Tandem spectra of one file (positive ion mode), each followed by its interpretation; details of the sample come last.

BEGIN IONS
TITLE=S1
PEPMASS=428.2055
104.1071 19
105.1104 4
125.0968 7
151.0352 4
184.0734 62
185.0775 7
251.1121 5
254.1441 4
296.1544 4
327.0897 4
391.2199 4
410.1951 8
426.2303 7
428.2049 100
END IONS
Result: Likely the lipid LPC 9:1;O2 (C17H34NO9P, [M+H]+). A better scan would help confirm this. Observed at 2.7 min.
Peak assignments: m/z 428.2049 C17H35NO9P+ (precursor); m/z 410.1951 C17H33NO8P+ (loss of H2O); m/z 184.0734 C5H15NO4P+; m/z 125.0968 C8H13O+; m/z 104.1071 C5H14NO+

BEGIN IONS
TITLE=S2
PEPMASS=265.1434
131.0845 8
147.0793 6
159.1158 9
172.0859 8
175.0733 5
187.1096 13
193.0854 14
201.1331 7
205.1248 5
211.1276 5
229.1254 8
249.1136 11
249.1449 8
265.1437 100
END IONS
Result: C15H21O4+; most likely C15H20O4 as [M+H]+. No structure assigned. Observed at 2.6 min.

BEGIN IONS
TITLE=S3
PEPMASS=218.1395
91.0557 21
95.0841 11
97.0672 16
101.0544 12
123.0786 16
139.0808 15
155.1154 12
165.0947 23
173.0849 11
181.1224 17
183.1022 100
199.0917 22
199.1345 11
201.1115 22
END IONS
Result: The ion is C10H20NO4+. Observed at 2.1 min.

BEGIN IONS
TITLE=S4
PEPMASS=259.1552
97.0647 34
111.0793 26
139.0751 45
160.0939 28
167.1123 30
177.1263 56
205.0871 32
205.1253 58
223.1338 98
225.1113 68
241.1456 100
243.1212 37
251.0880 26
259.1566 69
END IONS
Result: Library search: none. Formula: undetermined. Mass differences fit H2O to 241.1456, 2 H2O to 223.1338. Observed at 2.6 min.

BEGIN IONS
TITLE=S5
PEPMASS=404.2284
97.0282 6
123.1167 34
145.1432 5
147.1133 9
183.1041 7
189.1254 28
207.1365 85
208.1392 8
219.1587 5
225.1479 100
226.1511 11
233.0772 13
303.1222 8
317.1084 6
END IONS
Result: Best ion formula, uncertain: C19H34NO8+. Observed at 2.4 min.
Ranked candidates for C19H30O8 [M+NH4]+: Sonchuionoside C, CC(=O)C=CC1=C(C)C(O)C(OC2OC(CO)C(O)C(O)C2O)CC1(C)C 0.14; CC(=O)C=CC12OC1(C)CC(OC1OC(CO)C(O)C(O)C1O)CC2(C)C 0.09; CC(=O)C=C(O)C1=C(C)CC(OC2OC(CO)C(O)C(O)C2O)CC1(C)C 0.05; not listed 0.72
Peak assignments: m/z 225.1479 C13H21O3+ (loss of C6H13NO5); m/z 219.1587 C11H23O4+ (loss of C8H11NO4); m/z 207.1365 C13H19O2+ (loss of C6H15NO6); m/z 123.1167 C9H15+; m/z 97.0282 C5H5O2+

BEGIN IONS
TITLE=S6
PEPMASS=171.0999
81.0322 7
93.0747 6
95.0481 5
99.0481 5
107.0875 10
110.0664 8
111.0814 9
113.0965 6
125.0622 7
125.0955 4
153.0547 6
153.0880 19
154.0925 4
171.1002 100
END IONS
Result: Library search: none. Formula: undetermined. Mass differences fit CH2O2 to 125.0955. Observed at 2.1 min.

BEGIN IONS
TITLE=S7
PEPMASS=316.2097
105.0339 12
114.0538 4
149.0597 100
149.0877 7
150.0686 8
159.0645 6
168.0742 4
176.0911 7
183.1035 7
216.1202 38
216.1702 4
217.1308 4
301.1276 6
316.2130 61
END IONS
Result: Best ion formula, uncertain: C16H30NO5+. A better scan would help confirm this. Observed at 2.0 min.
Peak assignments: m/z 316.2130 C16H30NO5+ (precursor); m/z 176.0911 C7H14NO4+ (loss of C9H16O); m/z 159.0645 C7H11O4+ (loss of C9H19NO); m/z 149.0597 C9H9O2+ (loss of C7H21NO3); m/z 114.0538 C5H8NO2+; m/z 105.0339 C7H5O+

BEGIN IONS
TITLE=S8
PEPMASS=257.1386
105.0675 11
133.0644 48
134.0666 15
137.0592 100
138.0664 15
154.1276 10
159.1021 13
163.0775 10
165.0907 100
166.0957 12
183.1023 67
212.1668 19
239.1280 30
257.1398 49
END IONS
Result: C13H21O5+; most likely C13H20O5 as [M+H]+. No structure assigned. Observed at 2.4 min.
Peak assignments: m/z 257.1398 C13H21O5+ (precursor); m/z 239.1280 C13H19O4+ (loss of H2O); m/z 183.1023 C10H15O3+ (loss of C3H6O2); m/z 165.0907 C10H13O2+ (loss of C3H8O3); m/z 159.1021 C8H15O3+ (loss of C5H6O2); m/z 138.0664 C8H10O2+•; m/z 137.0592 C8H9O2+ (loss of C5H12O3); m/z 133.0644 C9H9O+ (loss of C4H12O4)

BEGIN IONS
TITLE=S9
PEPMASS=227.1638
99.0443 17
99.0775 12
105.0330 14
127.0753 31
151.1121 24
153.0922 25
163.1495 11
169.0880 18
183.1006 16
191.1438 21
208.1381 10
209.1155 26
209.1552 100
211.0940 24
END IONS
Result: The ion is C13H23O3+. Observed at 2.7 min.

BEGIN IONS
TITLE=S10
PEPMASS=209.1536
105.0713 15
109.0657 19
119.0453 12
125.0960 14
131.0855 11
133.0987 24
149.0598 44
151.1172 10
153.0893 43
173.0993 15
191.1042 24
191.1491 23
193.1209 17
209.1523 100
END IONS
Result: Best ion formula, uncertain: C13H21O2+. Observed at 2.6 min.

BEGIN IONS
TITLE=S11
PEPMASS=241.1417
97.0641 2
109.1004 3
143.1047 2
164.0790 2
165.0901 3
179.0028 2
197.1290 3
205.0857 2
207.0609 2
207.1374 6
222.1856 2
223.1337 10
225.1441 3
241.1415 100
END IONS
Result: Best ion formula, uncertain: C13H21O4+. A better scan would help confirm this. Observed at 2.4 min.

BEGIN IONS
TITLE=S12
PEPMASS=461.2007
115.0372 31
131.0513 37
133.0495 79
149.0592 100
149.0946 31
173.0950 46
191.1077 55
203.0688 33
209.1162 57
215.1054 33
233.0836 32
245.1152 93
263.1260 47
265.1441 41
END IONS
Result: Likely CC(CCc1ccc(O)cc1)OC1OC(COC2OCC(O)(CO)C2O)C(O)C(O)C1O or a close isomer (C21H32O11, [M+H]+). Observed at 2.7 min.
Ranked candidates for C21H32O11 [M+H]+: CC(CCc1ccc(O)cc1)OC1OC(COC2OCC(O)(CO)C2O)C(O)C(O)C1O 0.10; not listed 0.90
Peak assignments: m/z 265.1441 C15H21O4+ (loss of C6H12O7); m/z 263.1260 C15H19O4+ (loss of C6H14O7); m/z 245.1152 C15H17O3+; m/z 215.1054 C14H15O2+; m/z 209.1162 C12H17O3+; m/z 203.0688 C12H11O3+; m/z 191.1077 C12H15O2+; m/z 173.0950 C12H13O+; m/z 149.0592 C9H9O2+; m/z 133.0495 C5H9O4+

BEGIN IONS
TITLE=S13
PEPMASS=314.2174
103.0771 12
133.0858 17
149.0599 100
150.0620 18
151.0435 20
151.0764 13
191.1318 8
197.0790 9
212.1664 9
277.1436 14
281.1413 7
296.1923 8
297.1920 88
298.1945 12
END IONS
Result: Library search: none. Formula: undetermined. Mass differences fit NH3 to 297.1920. Observed at 2.5 min.

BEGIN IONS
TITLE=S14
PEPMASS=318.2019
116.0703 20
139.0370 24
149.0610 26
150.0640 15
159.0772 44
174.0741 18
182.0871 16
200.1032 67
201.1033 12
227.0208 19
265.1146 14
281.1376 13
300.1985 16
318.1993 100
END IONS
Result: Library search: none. Formula: undetermined. Low-mass fragments fit 116.0703 C5H10NO2+. Observed at 2.1 min.

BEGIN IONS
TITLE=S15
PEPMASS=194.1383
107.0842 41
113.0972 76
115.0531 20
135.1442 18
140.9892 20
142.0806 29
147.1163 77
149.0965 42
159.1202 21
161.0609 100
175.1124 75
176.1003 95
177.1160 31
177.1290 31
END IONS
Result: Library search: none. Formula: undetermined. Observed at 2.7 min.

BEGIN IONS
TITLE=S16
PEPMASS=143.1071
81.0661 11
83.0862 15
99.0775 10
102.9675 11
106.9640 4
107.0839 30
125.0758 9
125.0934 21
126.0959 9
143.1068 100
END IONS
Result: C8H15O2+; most likely C8H14O2 as [M+H]+. No structure assigned. Observed at 2.1 min.

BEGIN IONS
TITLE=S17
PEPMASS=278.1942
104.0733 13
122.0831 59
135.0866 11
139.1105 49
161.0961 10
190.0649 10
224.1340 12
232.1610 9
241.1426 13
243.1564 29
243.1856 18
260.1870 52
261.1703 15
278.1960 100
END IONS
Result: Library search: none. Formula: undetermined. Mass differences fit H2O + NH3 to 243.1564. Observed at 2.6 min.

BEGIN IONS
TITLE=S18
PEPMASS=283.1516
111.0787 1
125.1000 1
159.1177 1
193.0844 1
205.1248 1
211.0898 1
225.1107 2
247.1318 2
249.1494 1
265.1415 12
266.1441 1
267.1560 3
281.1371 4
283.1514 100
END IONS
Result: Best ion formula, uncertain: C15H23O5+. A better scan would help confirm this. Observed at 2.5 min.
Ranked candidates for C15H22O5 [M+H]+: artemisinin, CC1CCC2C(C)C(=O)OC3OC4(C)CCC1C32OO4 0.21; not listed 0.79
Peak assignments: m/z 283.1514 C15H23O5+ (precursor); m/z 265.1415 C15H21O4+ (loss of H2O); m/z 247.1318 C15H19O3+ (loss of 2 H2O); m/z 225.1107 C12H17O4+ (loss of C3H6O); m/z 193.0844 C11H13O3+ (loss of C4H10O2); m/z 159.1177 C12H15+ (loss of C3H8O5)

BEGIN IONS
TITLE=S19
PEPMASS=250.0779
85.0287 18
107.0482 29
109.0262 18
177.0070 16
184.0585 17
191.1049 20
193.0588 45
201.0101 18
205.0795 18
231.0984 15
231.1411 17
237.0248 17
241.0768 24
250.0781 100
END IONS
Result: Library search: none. Formula: undetermined. Observed at 2.7 min.

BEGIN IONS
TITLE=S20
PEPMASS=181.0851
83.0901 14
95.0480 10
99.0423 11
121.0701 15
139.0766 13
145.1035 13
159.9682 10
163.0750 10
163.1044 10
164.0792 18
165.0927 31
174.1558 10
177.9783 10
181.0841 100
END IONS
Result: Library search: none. Formula: undetermined. Mass differences fit H2O to 163.0750. Observed at 2.2 min.

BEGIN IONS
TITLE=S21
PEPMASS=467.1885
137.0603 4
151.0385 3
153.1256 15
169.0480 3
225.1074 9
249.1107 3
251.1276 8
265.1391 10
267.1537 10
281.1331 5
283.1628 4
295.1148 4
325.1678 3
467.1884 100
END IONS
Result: C21H32NaO10+; most likely C21H32O10 as [M+Na]+. No structure assigned. Another ion of the same compound would help confirm this. Observed at 2.6 min.
Peak assignments: m/z 467.1884 C21H32NaO10+ (precursor); m/z 295.1148 C13H20NaO6+ (loss of C8H12O4); m/z 265.1391 C13H22NaO4+; m/z 251.1276 C14H19O4+; m/z 169.0480 C6H10NaO4+; m/z 153.1256 C8H18NaO+; m/z 151.0385 C8H7O3+; m/z 137.0603 C8H9O2+

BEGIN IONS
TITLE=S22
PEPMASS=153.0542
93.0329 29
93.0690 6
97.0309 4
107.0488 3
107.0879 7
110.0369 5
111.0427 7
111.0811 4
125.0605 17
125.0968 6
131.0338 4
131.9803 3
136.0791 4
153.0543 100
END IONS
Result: C8H9O3+; most likely C8H8O3 as [M+H]+. No structure assigned. Observed at 2.5 min.
Peak assignments: m/z 153.0543 C8H9O3+ (precursor); m/z 125.0605 C7H9O2+ (loss of CO); m/z 110.0369 C6H6O2+•; m/z 107.0488 C7H7O+ (loss of CH2O2); m/z 93.0329 C6H5O+ (loss of C2H4O2)

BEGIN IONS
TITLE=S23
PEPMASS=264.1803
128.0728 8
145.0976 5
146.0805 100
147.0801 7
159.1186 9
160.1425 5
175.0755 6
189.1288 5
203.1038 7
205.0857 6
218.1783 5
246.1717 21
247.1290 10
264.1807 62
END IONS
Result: C12H26NO5+; most likely C12H25NO5 as [M+H]+. No structure assigned. Observed at 2.1 min.
Ranked candidates for C12H25NO5 [M+H]+: CC(O)CCC(O)CCC1NC(CO)C(O)C1O 0.14; 5-(6-hydroxyhexoxy)-6-(hydroxymethyl)piperidine-3,4-diol, OCCCCCCOC1C(CO)NCC(O)C1O 0.04; not listed 0.82
Peak assignments: m/z 264.1807 C12H26NO5+ (precursor); m/z 246.1717 C12H24NO4+ (loss of H2O); m/z 147.0801 C10H11O+ (loss of C2H15NO4); m/z 146.0805 C6H12NO3+ (loss of C6H14O2)

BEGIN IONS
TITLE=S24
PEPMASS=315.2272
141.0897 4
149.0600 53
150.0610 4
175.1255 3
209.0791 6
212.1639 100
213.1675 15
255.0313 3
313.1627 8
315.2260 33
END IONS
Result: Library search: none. Ranked ion formulas (unconfirmed): C16H31N2O4+ (44% of fragment height). Observed at 2.5 min.

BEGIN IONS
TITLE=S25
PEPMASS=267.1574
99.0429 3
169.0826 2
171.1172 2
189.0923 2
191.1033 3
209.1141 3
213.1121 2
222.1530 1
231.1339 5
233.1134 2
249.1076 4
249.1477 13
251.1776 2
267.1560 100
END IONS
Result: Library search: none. Formula: undetermined. Mass differences fit H2O to 249.1477. Observed at 2.7 min.

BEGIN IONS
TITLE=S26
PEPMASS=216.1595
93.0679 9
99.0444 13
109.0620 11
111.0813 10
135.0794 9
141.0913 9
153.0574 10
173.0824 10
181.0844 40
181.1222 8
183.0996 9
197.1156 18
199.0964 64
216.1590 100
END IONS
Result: Best ion formula, uncertain: C11H22NO3+. Observed at 2.2 min.

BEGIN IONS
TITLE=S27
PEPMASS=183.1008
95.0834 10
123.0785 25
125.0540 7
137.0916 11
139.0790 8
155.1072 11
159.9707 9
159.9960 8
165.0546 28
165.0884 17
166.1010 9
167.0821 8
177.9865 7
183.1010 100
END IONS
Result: Best ion formula, uncertain: C10H15O3+. Observed at 2.6 min.

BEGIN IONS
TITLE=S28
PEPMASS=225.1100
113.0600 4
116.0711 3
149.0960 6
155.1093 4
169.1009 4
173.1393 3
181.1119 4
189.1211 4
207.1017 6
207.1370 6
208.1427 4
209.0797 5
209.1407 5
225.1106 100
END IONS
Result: Best ion formula, uncertain: C12H17O4+. This spectrum alone may not be enough to confirm it. Observed at 2.0 min.

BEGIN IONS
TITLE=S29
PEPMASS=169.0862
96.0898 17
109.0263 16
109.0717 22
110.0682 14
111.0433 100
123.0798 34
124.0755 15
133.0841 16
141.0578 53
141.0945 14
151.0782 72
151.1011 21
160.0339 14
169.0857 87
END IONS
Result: C9H13O3+; most likely C9H12O3 as [M+H]+. No structure assigned. Observed at 2.0 min.

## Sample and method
Source given for the study: Homo sapiens
Acquired on: maXis
Preparation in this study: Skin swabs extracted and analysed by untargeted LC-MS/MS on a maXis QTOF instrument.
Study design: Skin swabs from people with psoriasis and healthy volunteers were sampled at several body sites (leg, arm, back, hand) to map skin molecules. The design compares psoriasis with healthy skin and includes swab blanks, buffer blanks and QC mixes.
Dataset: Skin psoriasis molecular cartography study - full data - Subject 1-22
Tags: Skin, Psoriasis
